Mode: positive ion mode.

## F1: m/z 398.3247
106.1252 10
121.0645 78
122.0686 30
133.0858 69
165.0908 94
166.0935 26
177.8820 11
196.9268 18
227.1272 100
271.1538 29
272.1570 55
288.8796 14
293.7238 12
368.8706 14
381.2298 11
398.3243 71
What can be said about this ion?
Tentative composition C23H44NO4+. Eluted at 17.2 min.
Assigned peaks: m/z 121.0645 C8H9O+ | m/z 165.0908 C10H13O2+ | m/z 227.1272 C12H19O4+ | m/z 398.3243 precursor

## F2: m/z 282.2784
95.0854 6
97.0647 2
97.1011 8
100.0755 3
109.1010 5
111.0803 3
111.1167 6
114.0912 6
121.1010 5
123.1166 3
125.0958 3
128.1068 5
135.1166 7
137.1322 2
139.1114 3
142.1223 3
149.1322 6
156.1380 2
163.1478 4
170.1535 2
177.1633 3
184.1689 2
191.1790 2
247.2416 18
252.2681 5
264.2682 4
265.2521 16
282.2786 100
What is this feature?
Tentatively the lipid FA 18:1 amide (C18H35NO, [M+H]+). Eluted at 17.0 min.
Assigned peaks: m/z 95.0854 C7H11+ | m/z 97.0647 C6H9O+ | m/z 97.1011 C7H13+ | m/z 100.0755 C5H10NO+ | m/z 109.1010 C8H13+ | m/z 111.0803 C7H11O+ | m/z 111.1167 C8H15+ | m/z 114.0912 C6H12NO+ | m/z 121.1010 C9H13+ | m/z 123.1166 C9H15+ | m/z 125.0958 C8H13O+ | m/z 128.1068 C7H14NO+ | m/z 135.1166 C10H15+ | m/z 137.1322 C10H17+ | m/z 139.1114 C9H15O+ | m/z 142.1223 C8H16NO+ | m/z 149.1322 C11H17+ | m/z 156.1380 C9H18NO+ | m/z 170.1535 C10H20NO+ | m/z 184.1689 C11H22NO+ (C7H14 lost) | m/z 247.2416 C18H31+ (H2O + NH3 lost) | m/z 252.2681 C17H34N+ (CH2O lost) | m/z 264.2682 C18H34N+ (H2O lost) | m/z 265.2521 C18H33O+ (NH3 lost) | m/z 282.2786 precursor

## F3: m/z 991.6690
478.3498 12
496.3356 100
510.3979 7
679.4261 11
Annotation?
Tentatively the lipid LPC 16:0 or its isomer PC O-16:0 (C24H50NO7P, [2M+H]+). This ion alone may not settle the call. Eluted at 17.1 min.

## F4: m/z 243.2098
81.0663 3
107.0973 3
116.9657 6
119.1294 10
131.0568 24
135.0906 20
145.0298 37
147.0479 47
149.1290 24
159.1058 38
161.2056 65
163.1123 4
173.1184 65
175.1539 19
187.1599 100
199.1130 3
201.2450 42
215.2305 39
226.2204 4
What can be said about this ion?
No formula scored well. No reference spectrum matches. Eluted at 17.8 min.

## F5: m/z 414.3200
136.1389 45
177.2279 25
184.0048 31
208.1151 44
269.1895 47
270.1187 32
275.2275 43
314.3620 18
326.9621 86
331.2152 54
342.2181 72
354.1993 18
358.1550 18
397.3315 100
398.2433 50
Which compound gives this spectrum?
Ion formula C23H44NO5+; adduct and structure open. A better scan would help confirm this. Eluted at 17.0 min.

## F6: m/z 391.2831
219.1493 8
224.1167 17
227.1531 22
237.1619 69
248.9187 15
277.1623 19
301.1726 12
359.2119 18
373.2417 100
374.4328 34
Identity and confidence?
Tentative composition C24H39O4+. A better scan would help confirm this. Eluted at 18.4 min.

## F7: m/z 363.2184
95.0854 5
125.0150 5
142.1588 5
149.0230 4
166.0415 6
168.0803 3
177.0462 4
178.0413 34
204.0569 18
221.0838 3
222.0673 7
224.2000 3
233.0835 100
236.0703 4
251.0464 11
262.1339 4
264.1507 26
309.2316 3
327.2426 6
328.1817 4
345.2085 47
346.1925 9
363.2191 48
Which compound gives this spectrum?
Likely formula C21H31ClN2O ([M+H]+, ion C21H32ClN2O+). Eluted at 17.3 min.
Assigned peaks: m/z 95.0854 C7H11+ | m/z 125.0150 C7H6Cl+ | m/z 142.1588 C9H20N+ | m/z 166.0415 C9H9ClN+ | m/z 177.0462 C11H10Cl+ | m/z 178.0413 C10H9ClN+ | m/z 204.0569 C12H11ClN+ | m/z 222.0673 C12H13ClNO+ | m/z 233.0835 C13H14ClN2+ | m/z 264.1507 C16H23ClN+ (C5H9NO lost) | m/z 327.2426 C21H31N2O+ (HCl lost) | m/z 328.1817 C21H27ClN+ (H2O + NH3 lost) | m/z 345.2085 C21H30ClN2+ (H2O lost) | m/z 346.1925 C21H29ClNO+ (NH3 lost) | m/z 363.2191 precursor

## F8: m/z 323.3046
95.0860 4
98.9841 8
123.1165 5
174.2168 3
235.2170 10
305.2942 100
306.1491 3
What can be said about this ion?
Likely formula C20H38N2O ([M+H]+, ion C20H39N2O+). Eluted at 17.7 min.
Chance of each structure for C20H38N2O [M+H]+: 0.07 17-(4,5-dihydro-1H-imidazol-2-yl)heptadec-9-en-7-ol, CCCCCCC(O)CC=CCCCCCCCC1=NCCN1 | 0.03 1-[2-[(E)-pentadec-9-enyl]-2,4-dihydroimidazol-3-yl]ethanol, CCCCCC=CCCCCCCCCC1N=CCN1C(C)O | 0.90 not listed
Assigned peaks: m/z 95.0860 C7H11+ | m/z 123.1165 C9H15+ | m/z 235.2170 C15H27N2+ (C5H12O lost) | m/z 305.2942 C20H37N2+ (H2O lost)

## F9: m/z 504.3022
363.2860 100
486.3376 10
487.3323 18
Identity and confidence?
Tentatively the lipid PE O-18:0 (C23H48NO7P, [M+Na]+). Eluted at 17.5 min.
Assigned peaks: m/z 363.2860 C21H40NaO3+

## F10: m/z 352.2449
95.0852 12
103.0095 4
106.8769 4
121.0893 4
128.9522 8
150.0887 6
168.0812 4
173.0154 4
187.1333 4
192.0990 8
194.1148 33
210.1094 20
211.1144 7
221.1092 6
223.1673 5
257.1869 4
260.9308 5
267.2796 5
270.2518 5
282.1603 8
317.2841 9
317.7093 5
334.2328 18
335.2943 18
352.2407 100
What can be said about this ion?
Fragments with one fitting formula: 95.0852 C7H11+. No formula scored well. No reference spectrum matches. Eluted at 17.7 min.

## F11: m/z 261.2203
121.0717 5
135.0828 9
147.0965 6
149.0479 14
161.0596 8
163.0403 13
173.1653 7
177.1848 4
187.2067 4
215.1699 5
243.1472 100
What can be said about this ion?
Ion formula C18H29O+; adduct and structure open. A better scan would help confirm this. Much of the strong signal is not assigned to this ion. Eluted at 17.7 min.

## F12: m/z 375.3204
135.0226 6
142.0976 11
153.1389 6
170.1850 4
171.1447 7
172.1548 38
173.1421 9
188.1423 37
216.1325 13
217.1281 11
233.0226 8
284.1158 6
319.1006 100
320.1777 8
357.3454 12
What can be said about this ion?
Fragments with one fitting formula: 172.1548 C7H18N5+, 153.1389 C9H17N2+. No formula scored well. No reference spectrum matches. Eluted at 18.5 min.

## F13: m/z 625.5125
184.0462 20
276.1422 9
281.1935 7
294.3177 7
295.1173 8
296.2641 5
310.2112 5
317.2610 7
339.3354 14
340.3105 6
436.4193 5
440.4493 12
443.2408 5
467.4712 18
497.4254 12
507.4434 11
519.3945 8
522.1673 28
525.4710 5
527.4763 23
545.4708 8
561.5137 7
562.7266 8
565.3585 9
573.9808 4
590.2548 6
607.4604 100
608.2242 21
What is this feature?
Tentative composition C36H69N2O6+. This ion alone may not settle the call. Eluted at 17.9 min.

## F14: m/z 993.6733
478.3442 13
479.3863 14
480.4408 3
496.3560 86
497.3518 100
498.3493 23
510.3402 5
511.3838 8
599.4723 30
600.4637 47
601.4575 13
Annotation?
Tentative composition C48H101N2O14P2+. What was isolated is the M+2 isotope of that ion. Eluted at 18.3 min.

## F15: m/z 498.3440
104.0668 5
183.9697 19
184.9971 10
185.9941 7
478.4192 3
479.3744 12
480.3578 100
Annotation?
Tentative composition C24H51NO7P+. What was isolated is the M+2 isotope of that ion. Eluted at 18.0 min.

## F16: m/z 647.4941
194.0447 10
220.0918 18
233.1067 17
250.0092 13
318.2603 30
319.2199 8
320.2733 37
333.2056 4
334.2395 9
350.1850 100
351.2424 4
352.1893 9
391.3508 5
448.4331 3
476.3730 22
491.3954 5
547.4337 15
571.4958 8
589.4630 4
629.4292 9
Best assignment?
Likely formula C36H68N2O6 ([M+Na]+, ion C36H68N2NaO6+). A better scan would help confirm this. Eluted at 17.4 min.
Assigned peaks: m/z 194.0447 C9H8NO4+ | m/z 333.2056 C20H29O4+ | m/z 391.3508 C21H47N2O4+ | m/z 476.3730 C29H50NO4+

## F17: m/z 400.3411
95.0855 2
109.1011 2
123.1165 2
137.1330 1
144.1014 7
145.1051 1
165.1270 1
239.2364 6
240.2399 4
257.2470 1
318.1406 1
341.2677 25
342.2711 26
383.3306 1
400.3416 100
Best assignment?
Ion formula C23H46NO4+; adduct and structure open. Class: Fatty Acyls. Eluted at 17.1 min.
Assigned peaks: m/z 95.0855 C7H11+ | m/z 109.1011 C8H13+ | m/z 123.1165 C9H15+ | m/z 144.1014 C7H14NO2+ | m/z 165.1270 C11H17O+ | m/z 239.2364 C16H31O+ | m/z 257.2470 C16H33O2+ | m/z 341.2677 C20H37O4+ (C3H9N lost) | m/z 400.3416 precursor

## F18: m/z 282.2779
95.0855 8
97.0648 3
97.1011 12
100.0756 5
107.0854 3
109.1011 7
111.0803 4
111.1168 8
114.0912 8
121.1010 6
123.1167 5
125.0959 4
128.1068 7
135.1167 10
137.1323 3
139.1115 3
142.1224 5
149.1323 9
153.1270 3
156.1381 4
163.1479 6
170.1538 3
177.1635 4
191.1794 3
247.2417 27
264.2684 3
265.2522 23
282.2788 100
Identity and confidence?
Tentatively the lipid FA 18:1 amide (C18H35NO, [M+H]+). Eluted at 18.1 min.
Assigned peaks: m/z 95.0855 C7H11+ | m/z 97.0648 C6H9O+ | m/z 97.1011 C7H13+ | m/z 100.0756 C5H10NO+ | m/z 107.0854 C8H11+ | m/z 109.1011 C8H13+ | m/z 111.0803 C7H11O+ | m/z 111.1168 C8H15+ | m/z 114.0912 C6H12NO+ | m/z 121.1010 C9H13+ | m/z 123.1167 C9H15+ | m/z 125.0959 C8H13O+ | m/z 128.1068 C7H14NO+ | m/z 135.1167 C10H15+ | m/z 137.1323 C10H17+ | m/z 139.1115 C9H15O+ | m/z 142.1224 C8H16NO+ | m/z 149.1323 C11H17+ | m/z 153.1270 C10H17O+ | m/z 156.1381 C9H18NO+ | m/z 170.1538 C10H20NO+ | m/z 247.2417 C18H31+ (H2O + NH3 lost) | m/z 264.2684 C18H34N+ (H2O lost) | m/z 265.2522 C18H33O+ (NH3 lost) | m/z 282.2788 precursor

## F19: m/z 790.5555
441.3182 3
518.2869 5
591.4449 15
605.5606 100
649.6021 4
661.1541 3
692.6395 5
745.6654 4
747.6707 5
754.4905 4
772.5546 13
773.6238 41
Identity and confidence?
Tentative composition C42H81NO10P+. Eluted at 17.9 min.
Assigned peaks: m/z 518.2869 C25H45NO8P+ | m/z 605.5606 C36H78O4P+

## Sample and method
Sample origin: Mus musculus
Instrument: LTQ Orbitrap Velos
Sample: strain: C57BL/6J; material: brain cortex; treatment: mock (PBS); time: 4 days; extract: MPLEx chloroform/methanol, lipid phase; method: LC-MS/MS lipidomics, positive mode, C18 150 mm
Data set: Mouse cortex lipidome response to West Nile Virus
